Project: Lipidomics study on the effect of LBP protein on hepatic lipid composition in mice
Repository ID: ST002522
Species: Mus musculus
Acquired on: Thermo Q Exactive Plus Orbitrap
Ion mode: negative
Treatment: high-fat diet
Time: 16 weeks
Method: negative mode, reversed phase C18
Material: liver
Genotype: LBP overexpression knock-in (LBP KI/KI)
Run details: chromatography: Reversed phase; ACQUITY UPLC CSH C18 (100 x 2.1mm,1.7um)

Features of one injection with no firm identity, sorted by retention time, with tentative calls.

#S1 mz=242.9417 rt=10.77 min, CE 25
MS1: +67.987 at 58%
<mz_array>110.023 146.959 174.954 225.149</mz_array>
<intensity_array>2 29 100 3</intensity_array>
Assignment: Likely inorganic or metal-containing ion. A better scan would help confirm this. (p = 0.78)

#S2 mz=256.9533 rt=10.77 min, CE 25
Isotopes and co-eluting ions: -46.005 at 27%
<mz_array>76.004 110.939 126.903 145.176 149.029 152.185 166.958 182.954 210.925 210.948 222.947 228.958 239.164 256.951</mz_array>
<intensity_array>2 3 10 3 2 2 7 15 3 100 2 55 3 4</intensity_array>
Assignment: Likely inorganic or metal-containing ion. (p = 0.80)

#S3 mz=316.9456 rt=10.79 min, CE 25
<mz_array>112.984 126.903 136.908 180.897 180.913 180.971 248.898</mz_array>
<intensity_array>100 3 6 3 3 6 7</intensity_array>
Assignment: Likely inorganic or metal-containing ion. (p = 0.80) The spectrum may be mixed.

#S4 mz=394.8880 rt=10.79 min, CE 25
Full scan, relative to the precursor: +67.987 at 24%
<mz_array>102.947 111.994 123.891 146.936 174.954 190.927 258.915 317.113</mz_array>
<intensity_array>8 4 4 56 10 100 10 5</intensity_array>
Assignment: Likely inorganic or metal-containing ion. (p = 0.80)

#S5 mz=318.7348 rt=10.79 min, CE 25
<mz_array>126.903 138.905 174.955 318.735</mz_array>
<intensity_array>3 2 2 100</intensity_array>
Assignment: Likely inorganic or metal-containing ion. (p = 0.80)

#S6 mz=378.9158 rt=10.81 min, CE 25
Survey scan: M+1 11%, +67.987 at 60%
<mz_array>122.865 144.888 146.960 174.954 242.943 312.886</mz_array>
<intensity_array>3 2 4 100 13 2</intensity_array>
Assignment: Likely inorganic or metal-containing ion. (p = 0.80)

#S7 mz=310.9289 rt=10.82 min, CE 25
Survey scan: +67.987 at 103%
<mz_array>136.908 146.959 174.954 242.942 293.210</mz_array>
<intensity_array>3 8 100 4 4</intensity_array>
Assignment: Likely inorganic or metal-containing ion. (p = 0.80)

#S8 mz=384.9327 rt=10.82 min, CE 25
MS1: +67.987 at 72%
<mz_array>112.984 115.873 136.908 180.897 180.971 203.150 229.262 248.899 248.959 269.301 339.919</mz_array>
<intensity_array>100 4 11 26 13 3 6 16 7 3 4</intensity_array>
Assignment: Likely inorganic or metal-containing ion. (p = 0.80)

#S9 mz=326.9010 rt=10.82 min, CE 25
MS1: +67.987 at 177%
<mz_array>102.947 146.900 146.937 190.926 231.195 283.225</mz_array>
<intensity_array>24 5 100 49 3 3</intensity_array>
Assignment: Likely inorganic or metal-containing ion. (p = 0.80)

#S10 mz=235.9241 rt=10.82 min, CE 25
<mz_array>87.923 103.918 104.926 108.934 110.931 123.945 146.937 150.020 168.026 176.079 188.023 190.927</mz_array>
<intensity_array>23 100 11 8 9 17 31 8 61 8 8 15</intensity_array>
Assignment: Likely inorganic or metal-containing ion. (p = 0.80)

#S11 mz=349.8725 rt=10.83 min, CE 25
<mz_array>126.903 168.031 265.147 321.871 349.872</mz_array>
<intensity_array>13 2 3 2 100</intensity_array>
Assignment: Likely inorganic or metal-containing ion. A better scan would help confirm this. (p = 0.78)

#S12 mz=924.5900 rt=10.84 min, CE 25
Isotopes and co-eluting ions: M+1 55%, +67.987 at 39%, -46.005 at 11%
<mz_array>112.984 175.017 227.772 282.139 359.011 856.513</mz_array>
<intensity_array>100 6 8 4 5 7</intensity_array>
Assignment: Best ion formula, uncertain: C48H88NNaO12P-. Another ion of the same compound would help confirm this. (p = 0.78).
Assigned peaks: 112.984 C2H2NaO4-

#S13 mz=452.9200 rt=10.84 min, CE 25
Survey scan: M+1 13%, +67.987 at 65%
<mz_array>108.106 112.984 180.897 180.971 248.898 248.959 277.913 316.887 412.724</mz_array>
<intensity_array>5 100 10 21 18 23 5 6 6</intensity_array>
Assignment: Likely inorganic or metal-containing ion. (p = 0.80)

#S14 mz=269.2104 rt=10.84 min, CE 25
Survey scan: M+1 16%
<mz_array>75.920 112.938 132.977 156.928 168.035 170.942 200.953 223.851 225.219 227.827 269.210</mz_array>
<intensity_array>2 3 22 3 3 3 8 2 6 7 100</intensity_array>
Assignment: Best ion formula, uncertain: C16H29O3-. A better scan would help confirm this.

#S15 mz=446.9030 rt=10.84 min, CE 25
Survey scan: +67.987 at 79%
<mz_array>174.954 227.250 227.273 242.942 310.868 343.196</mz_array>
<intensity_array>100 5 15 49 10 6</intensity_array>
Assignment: Likely inorganic or metal-containing ion. (p = 0.80)

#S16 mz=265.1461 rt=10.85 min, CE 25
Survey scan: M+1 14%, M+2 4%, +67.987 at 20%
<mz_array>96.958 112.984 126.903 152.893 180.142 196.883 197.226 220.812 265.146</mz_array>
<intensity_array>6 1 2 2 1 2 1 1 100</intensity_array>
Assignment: Likely inorganic or metal-containing ion. (p = 0.80)

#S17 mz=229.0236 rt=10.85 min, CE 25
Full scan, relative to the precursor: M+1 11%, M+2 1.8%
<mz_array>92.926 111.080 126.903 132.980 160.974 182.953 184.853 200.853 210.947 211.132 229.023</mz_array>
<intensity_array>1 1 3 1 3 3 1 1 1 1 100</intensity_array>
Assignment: Likely inorganic or metal-containing ion. (p = 0.80)

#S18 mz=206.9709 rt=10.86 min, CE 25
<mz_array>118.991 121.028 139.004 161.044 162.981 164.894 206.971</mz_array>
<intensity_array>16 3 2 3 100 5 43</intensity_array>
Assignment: Likely inorganic or metal-containing ion. A better scan would help confirm this. (p = 0.78)

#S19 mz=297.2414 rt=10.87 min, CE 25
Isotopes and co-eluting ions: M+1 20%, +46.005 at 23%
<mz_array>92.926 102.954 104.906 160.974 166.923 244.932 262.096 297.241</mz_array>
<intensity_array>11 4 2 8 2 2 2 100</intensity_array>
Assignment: Best ion formula, uncertain: C18H33O3-.

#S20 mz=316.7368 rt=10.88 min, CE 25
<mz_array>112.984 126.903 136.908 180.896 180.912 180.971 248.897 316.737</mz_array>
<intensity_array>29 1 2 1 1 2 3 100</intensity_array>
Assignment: Likely inorganic or metal-containing ion. (p = 0.80) The spectrum may be mixed.

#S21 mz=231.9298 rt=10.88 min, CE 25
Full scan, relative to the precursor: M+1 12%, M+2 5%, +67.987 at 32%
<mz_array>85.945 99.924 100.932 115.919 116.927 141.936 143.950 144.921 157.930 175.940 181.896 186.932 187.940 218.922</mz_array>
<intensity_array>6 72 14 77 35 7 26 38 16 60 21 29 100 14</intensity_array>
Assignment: Likely inorganic or metal-containing ion. (p = 0.80)

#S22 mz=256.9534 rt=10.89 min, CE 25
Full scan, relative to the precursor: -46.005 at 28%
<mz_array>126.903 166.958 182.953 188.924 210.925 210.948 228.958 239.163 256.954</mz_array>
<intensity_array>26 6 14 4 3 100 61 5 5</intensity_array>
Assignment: Likely inorganic or metal-containing ion. (p = 0.80)

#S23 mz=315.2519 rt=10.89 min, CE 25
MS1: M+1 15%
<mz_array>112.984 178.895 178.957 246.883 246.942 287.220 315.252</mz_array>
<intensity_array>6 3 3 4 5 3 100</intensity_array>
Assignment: Best ion formula, uncertain: C18H35O4-. A better scan would help confirm this.

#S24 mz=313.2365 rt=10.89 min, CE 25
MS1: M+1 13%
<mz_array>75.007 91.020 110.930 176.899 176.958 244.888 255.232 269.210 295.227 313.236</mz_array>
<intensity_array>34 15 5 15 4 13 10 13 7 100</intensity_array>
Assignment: Best ion formula, uncertain: C18H33O4-.

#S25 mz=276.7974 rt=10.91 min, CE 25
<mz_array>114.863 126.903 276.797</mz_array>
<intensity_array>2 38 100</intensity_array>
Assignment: Likely inorganic or metal-containing ion. A better scan would help confirm this. (p = 0.78)

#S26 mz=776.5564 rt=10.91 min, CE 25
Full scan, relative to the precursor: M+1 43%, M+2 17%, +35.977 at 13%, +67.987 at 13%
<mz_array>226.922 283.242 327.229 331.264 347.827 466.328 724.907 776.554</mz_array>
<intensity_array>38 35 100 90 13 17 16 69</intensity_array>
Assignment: Composition C45H79NO7P-; not identified further. A better scan would help confirm this.

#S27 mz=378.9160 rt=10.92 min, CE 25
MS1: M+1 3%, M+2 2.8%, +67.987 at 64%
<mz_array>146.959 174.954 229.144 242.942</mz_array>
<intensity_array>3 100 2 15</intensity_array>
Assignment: Likely inorganic or metal-containing ion. (p = 0.80)

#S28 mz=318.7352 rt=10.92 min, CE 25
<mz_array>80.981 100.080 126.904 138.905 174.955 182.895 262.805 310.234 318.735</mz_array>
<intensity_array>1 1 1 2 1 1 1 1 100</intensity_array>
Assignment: Likely inorganic or metal-containing ion. (p = 0.65)

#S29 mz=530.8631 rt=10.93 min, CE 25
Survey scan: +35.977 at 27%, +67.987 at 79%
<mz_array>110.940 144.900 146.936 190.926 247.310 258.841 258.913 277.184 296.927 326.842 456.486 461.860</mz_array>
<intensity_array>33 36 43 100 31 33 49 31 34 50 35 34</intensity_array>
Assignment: Likely inorganic or metal-containing ion. (p = 0.65)
